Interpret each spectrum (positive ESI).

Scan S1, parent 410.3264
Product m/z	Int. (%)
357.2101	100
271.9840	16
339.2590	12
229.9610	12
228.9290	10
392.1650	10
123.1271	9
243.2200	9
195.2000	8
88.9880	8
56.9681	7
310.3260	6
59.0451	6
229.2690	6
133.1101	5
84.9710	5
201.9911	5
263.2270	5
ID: Best ion formula, uncertain: C24H44NO4+. Some main peaks are unassigned, so the spectrum may be mixed. It comes off at 13.6 min.

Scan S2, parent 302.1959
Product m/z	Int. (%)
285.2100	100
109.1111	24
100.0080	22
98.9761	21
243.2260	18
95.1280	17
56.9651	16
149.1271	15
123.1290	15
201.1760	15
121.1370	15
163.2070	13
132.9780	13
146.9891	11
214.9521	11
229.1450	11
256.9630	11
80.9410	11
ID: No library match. Formula: undetermined. It comes off at 13.6 min.

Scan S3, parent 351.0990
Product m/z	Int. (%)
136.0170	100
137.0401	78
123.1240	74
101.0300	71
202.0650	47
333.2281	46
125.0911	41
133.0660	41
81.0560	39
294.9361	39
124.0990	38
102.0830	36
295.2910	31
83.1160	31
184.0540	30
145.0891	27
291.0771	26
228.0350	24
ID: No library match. Formula: undetermined. Neutral losses: C2H4O2 to 291.0771. It comes off at 13.6 min.

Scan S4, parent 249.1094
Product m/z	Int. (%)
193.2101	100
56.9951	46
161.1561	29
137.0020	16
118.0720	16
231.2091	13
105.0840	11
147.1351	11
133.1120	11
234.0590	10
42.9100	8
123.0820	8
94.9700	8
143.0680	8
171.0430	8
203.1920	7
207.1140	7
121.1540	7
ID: Best ion formula, uncertain: C12H18NaO4+. This scan alone may not settle the call. It comes off at 13.6 min.

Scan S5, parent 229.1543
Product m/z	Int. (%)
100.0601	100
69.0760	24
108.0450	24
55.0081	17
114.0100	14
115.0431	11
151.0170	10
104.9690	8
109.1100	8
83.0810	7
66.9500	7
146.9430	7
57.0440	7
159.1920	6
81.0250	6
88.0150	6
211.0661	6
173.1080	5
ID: Best ion formula, uncertain: C11H21N2O3+. This scan alone may not settle the call. It comes off at 13.6 min.

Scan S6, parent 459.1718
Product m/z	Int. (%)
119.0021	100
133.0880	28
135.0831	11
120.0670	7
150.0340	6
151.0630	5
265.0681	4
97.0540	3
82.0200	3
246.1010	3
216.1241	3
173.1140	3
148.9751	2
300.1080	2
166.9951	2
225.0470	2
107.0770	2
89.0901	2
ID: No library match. Formula: undetermined. It comes off at 13.6 min.

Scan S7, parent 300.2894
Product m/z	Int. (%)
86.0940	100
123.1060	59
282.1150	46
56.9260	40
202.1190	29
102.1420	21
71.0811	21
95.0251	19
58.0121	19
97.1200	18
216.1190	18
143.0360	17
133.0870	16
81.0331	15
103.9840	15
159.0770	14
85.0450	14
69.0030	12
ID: Best ion formula, uncertain: C18H38NO2+. Some main peaks are unassigned, so the spectrum may be mixed. It comes off at 13.6 min.

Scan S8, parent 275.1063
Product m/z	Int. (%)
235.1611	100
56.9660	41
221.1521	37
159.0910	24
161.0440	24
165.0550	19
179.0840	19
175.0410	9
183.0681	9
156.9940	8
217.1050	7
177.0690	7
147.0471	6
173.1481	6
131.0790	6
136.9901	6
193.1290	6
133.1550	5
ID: Composition C19H15O2+; not identified further. This scan alone may not settle the call. Some main peaks are unassigned, so the spectrum may be mixed. It comes off at 13.6 min.

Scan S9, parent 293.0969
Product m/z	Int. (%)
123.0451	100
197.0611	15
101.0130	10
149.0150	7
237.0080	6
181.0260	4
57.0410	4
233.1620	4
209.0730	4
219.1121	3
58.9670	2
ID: Composition C19H14FO2+; not identified further. This scan alone may not settle the call. It comes off at 13.6 min.

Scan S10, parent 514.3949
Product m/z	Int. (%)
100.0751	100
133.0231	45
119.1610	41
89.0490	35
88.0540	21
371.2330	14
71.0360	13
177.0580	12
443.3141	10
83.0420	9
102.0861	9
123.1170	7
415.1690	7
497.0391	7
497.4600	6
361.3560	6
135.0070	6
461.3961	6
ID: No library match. Formula: undetermined. It comes off at 13.5 min.

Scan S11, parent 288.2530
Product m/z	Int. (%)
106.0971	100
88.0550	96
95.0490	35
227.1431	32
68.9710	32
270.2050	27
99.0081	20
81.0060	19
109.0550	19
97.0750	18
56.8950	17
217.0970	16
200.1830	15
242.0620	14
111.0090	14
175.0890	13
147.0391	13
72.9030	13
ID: Best ion formula, uncertain: C16H34NO3+. Some main peaks are unassigned, so the spectrum may be mixed. It comes off at 13.6 min.

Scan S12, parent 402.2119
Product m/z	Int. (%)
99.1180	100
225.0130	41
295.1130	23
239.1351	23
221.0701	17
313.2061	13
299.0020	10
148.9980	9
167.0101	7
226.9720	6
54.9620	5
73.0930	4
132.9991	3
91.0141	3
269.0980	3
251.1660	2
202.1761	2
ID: Reads as siloxane background ion. This scan alone may not settle the call. It comes off at 13.6 min.

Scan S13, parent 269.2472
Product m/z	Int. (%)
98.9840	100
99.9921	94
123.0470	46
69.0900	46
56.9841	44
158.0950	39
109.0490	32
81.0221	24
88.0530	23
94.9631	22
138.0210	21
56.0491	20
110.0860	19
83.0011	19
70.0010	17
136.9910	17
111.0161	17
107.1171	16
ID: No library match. Formula: undetermined. It comes off at 13.6 min.

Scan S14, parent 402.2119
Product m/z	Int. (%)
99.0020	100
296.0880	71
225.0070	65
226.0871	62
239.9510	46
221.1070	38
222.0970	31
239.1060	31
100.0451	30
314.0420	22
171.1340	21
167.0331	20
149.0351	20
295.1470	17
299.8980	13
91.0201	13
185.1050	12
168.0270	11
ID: Reads as siloxane background ion. This scan alone may not settle the call. It comes off at 13.6 min.

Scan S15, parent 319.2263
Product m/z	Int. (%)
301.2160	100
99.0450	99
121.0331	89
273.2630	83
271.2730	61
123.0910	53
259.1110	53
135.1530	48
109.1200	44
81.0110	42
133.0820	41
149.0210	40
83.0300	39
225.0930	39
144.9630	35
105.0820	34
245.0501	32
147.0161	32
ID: Best ion formula, uncertain: C20H31O3+. It comes off at 13.6 min.

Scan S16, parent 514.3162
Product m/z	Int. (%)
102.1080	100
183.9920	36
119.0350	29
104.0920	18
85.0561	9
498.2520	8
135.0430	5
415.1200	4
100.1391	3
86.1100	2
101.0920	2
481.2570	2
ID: Best ion formula, uncertain: C30H44NO6+. This scan alone may not settle the call. Some main peaks are unassigned, so the spectrum may be mixed. It comes off at 13.6 min.

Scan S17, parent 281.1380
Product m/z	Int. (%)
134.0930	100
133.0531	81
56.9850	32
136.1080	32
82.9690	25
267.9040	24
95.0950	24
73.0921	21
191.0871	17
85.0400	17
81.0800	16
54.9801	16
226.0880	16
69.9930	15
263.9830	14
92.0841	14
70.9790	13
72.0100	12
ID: Composition C15H21O5+; not identified further. This scan alone may not settle the call. Some main peaks are unassigned, so the spectrum may be mixed. It comes off at 13.6 min.

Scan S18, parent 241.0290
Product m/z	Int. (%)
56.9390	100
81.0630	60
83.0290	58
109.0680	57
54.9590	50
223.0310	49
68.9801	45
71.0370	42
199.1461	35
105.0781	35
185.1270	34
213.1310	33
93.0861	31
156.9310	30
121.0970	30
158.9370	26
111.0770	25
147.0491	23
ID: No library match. Formula: undetermined. It comes off at 13.6 min.

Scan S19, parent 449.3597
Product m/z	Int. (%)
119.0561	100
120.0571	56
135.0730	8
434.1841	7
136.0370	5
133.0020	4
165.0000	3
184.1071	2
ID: Best ion formula, uncertain: C26H50NaO4+. This ion alone may not settle the call. Some main peaks are unassigned, so the spectrum may be mixed. It comes off at 13.6 min.

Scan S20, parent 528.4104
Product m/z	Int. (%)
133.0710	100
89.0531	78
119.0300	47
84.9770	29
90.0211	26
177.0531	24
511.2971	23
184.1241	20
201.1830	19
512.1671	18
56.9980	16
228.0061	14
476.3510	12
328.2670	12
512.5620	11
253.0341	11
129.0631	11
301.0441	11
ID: Composition C26H58NO9+; not identified further. This scan alone may not settle the call. Some main peaks are unassigned, so the spectrum may be mixed. It comes off at 13.6 min.

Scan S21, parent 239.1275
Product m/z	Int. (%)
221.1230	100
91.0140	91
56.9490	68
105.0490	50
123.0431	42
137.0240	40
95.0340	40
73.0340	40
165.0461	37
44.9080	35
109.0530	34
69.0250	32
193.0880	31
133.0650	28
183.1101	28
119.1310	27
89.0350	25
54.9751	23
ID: Best ion formula, uncertain: C13H19O4+. This ion alone may not settle the call. Some main peaks are unassigned, so the spectrum may be mixed. It comes off at 13.6 min.

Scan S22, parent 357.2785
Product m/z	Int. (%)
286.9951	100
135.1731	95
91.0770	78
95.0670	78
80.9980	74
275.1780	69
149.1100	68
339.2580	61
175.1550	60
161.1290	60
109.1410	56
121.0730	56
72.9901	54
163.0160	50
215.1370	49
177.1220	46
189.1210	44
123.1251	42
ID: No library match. Formula: undetermined. It comes off at 13.6 min.

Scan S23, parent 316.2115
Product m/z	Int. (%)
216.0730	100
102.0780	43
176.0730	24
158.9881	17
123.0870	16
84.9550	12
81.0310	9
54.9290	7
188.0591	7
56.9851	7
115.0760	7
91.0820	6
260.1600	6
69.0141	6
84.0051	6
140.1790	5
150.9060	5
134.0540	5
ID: Best ion formula, uncertain: C16H30NO5+. This scan alone may not settle the call. Some main peaks are unassigned, so the spectrum may be mixed. It comes off at 13.6 min.

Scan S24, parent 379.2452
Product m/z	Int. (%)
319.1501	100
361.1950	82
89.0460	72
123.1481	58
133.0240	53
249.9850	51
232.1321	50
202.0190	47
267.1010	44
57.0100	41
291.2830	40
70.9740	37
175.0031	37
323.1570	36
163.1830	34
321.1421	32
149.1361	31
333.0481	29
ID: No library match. Formula: undetermined. It comes off at 13.6 min.

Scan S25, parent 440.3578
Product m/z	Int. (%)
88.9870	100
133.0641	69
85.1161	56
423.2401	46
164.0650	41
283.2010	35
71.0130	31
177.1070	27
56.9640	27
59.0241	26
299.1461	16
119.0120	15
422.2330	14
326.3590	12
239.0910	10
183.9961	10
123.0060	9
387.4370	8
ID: Best ion formula, uncertain: C22H50NO7+. This scan alone may not settle the call. It comes off at 13.6 min.

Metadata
Species: Homo sapiens
Instrument: Orbitrap Eclipse
Preparation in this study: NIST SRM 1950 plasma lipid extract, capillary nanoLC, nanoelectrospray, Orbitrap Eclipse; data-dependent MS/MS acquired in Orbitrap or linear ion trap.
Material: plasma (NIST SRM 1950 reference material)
Method: MS/MS in quadrupole linear ion trap
Title: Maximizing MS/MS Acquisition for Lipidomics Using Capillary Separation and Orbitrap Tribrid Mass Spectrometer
Tags: lipidomics, nanoLC, tribrid instrument
